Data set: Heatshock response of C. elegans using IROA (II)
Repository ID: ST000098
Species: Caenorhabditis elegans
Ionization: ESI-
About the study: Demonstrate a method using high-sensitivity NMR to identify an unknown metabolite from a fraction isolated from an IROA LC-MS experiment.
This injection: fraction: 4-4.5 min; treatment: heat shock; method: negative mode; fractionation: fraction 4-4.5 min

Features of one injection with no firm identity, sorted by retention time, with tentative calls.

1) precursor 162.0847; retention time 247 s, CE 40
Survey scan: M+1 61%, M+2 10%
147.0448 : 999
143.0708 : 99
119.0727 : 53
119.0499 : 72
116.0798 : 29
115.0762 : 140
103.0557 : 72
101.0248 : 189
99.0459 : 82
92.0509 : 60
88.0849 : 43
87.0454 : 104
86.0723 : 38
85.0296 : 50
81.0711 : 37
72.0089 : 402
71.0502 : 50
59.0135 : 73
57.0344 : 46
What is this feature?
Ion formula C7H13O4-; adduct and structure open. What was isolated is the M+1 isotope of that ion.

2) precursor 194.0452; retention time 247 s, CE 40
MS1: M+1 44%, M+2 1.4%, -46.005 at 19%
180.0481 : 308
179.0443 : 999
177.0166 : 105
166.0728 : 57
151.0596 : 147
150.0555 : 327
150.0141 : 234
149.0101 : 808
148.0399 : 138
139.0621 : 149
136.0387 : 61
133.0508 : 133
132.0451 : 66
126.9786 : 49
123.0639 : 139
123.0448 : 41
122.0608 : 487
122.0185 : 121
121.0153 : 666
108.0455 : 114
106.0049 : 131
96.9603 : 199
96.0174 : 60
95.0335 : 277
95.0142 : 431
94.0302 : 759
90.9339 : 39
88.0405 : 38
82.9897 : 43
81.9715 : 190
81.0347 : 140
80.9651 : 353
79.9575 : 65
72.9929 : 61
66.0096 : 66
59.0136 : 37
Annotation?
Precursor loses CO2 to 150.0555, CH2O2 to 148.0399, C3H2O3 to 108.0455. No formula scored well. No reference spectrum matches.

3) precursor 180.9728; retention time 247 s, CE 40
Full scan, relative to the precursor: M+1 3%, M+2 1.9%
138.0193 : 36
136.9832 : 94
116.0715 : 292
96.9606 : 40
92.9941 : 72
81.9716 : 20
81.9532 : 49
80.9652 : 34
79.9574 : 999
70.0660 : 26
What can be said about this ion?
Reads as inorganic or metal-containing ion.

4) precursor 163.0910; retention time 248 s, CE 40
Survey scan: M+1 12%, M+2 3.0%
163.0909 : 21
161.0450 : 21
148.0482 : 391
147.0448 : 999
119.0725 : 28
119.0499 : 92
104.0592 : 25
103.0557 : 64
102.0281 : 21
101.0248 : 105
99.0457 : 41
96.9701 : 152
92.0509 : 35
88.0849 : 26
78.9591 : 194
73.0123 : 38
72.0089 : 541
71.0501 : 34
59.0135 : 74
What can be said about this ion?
No formula scored well. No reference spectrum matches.

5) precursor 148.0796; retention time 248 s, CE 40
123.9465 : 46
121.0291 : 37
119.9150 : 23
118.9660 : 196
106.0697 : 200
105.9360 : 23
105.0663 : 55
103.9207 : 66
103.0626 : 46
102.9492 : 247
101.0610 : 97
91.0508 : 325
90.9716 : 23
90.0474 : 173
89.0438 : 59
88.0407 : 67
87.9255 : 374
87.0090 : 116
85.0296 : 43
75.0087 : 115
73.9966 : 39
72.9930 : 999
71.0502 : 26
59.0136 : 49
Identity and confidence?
No formula scored well. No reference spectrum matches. The spectrum may be mixed.

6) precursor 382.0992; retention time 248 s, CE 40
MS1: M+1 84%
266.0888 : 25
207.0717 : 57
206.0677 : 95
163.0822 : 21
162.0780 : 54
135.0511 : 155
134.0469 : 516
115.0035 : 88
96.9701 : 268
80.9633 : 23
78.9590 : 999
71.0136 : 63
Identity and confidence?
No formula scored well. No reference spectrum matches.

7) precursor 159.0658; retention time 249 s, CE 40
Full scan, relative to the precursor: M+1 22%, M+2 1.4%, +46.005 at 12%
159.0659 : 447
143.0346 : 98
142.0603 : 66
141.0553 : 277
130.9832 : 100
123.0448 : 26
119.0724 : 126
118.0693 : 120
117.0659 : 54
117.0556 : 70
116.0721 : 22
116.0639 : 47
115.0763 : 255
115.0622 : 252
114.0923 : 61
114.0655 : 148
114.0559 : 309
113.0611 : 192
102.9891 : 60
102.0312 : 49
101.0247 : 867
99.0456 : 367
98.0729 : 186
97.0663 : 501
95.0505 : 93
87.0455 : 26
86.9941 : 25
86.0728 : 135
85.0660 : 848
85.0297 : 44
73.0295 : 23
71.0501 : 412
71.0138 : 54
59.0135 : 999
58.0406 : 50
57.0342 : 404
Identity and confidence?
Precursor loses H2O to 141.0553, CO2 to 115.0763, C2H4O2 to 99.0456, C2H2O3 to 85.0660. No formula scored well. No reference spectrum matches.

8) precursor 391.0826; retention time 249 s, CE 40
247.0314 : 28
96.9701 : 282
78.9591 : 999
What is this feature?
Reads as inorganic or metal-containing ion.

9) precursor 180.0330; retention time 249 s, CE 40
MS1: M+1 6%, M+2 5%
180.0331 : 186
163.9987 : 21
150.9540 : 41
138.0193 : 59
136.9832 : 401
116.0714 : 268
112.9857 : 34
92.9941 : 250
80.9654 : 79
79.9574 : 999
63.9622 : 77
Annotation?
No formula scored well. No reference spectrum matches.

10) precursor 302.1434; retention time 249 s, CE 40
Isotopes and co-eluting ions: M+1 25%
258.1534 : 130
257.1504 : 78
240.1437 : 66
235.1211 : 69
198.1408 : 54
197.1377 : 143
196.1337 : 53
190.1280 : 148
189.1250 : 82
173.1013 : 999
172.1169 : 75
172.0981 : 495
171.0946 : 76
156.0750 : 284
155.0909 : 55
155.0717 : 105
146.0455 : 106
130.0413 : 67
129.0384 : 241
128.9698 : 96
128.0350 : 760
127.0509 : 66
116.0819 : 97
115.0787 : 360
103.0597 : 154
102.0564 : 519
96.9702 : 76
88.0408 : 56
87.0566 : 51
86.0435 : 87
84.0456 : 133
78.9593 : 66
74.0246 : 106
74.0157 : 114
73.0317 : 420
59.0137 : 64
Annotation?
Precursor loses CO2 to 258.1534, C5H7NO3 to 173.1013. No formula scored well. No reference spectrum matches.

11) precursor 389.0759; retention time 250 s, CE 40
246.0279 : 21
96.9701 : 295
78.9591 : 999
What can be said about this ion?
Reads as inorganic or metal-containing ion.

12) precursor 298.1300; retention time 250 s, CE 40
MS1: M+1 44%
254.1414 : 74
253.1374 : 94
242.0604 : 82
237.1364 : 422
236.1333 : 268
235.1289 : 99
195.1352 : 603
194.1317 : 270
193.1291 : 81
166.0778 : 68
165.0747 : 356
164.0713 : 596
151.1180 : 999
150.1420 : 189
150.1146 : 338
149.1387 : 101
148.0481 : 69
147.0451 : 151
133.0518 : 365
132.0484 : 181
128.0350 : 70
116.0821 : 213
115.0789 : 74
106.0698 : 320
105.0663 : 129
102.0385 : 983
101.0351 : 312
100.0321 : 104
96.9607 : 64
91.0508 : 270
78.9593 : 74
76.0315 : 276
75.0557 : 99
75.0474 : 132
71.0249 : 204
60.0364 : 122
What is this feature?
No formula scored well. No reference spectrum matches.

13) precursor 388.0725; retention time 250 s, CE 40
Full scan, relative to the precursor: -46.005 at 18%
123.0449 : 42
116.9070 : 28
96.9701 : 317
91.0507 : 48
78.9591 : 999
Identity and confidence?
No formula scored well. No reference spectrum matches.

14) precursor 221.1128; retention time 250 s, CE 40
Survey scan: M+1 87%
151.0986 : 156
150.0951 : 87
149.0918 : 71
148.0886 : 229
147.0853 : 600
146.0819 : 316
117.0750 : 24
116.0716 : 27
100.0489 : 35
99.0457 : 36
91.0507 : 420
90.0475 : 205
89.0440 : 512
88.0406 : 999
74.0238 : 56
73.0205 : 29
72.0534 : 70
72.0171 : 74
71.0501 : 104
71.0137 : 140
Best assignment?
Precursor loses C2H5NO2 to 146.0819. No formula scored well. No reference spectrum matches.

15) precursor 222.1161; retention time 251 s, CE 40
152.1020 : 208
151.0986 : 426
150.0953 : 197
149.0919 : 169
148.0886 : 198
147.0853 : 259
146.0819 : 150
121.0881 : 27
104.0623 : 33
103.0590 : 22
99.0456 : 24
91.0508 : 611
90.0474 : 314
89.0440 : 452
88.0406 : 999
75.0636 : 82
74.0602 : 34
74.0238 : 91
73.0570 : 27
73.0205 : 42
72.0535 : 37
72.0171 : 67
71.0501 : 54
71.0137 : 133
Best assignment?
Precursor loses C2H5NO2 to 147.0853. No formula scored well. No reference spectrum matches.

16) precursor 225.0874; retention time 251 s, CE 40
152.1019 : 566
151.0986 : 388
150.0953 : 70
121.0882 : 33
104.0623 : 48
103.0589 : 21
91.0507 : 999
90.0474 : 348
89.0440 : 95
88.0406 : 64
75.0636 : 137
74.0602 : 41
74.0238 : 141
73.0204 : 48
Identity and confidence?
No formula scored well. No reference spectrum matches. The spectrum may be mixed.
